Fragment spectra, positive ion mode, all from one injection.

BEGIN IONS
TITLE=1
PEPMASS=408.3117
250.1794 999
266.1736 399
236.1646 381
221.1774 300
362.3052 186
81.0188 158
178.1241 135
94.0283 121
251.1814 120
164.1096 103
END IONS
Mass differences fit CH2O2 to 362.3052. Ranked ion formulas (unconfirmed): C24H42NO4+ 0.90. If right, neutral C24H41NO4, [M+H]+. Assuming C24H42NO4+: peaks explained: 362.3052 C23H40NO2+, 266.1736 C15H24NO3+, 250.1794 C15H24NO2+, 236.1646 C14H22NO2+, 178.1241 C11H16NO+, 94.0283 C5H4NO+, 81.0188 CH5O4+. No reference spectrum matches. tR 11.8 min.

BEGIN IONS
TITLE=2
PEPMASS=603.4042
313.1793 999 C20H25O3+
295.1725 650 C13H27O7+
267.1723 420
296.1734 392
355.1881 334
409.2016 296
268.1743 261 C11H26NO6+
335.1595 220 C17H23N2O5+
173.0976 202 C12H13O+
210.1394 188
END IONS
Tentative composition C34H55N2O7+. This ion alone may not settle the call. tR 12.8 min.

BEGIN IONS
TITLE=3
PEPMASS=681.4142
681.4125 999 C39H57N2O8+ (precursor)
311.1693 289 C13H27O8+
115.0539 245 C9H7+
293.1569 199 C13H25O7+
515.2081 173
251.1231 150 C9H19N2O6+
173.0992 136
312.1832 136
515.2252 124
164.1147 122
END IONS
Tentative composition C39H57N2O8+. This ion alone may not settle the call. tR 12.1 min.

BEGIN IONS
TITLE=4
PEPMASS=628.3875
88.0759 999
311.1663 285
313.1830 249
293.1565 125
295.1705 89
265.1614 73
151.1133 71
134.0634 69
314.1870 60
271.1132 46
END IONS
Small ions: 151.1133 C10H15O+, 88.0759 C4H10NO+. No confident formula. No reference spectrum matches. tR 11.5 min.

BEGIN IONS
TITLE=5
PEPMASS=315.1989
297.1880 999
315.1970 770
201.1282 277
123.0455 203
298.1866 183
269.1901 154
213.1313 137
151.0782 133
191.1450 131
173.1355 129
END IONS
The ion is C20H27O3+. tR 13.1 min.

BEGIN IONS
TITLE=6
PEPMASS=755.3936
755.3858 999 C44H55N2O9+ (precursor)
335.2608 418
304.2629 207 C20H34NO+
574.3016 67 C31H44NO9+ (loss of C13H11N)
83.0517 61
424.2177 60
573.3147 57
250.1861 49
169.1128 45
186.9662 45
END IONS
Tentative composition C44H55N2O9+. This ion alone may not settle the call. tR 12.1 min.

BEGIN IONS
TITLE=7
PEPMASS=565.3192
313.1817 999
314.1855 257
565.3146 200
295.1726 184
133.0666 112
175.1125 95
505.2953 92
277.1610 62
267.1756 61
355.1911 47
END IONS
Ranked ion formulas (unconfirmed): C31H49O7S+ 0.17. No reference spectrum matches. tR 12.0 min.

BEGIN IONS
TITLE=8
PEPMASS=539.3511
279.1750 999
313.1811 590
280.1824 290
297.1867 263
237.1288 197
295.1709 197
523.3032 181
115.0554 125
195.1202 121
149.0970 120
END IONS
Ranked ion formulas (unconfirmed): C29H51N2O5S+ 0.15. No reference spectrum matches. tR 11.3 min.

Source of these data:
Mass spectrometer: Maxis II q-TOF
Study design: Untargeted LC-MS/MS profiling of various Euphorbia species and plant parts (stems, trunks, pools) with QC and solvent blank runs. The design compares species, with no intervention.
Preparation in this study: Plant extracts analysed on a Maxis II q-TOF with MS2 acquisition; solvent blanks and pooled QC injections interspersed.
Run type: pooled QC
Data set: Various plant parts
Accession: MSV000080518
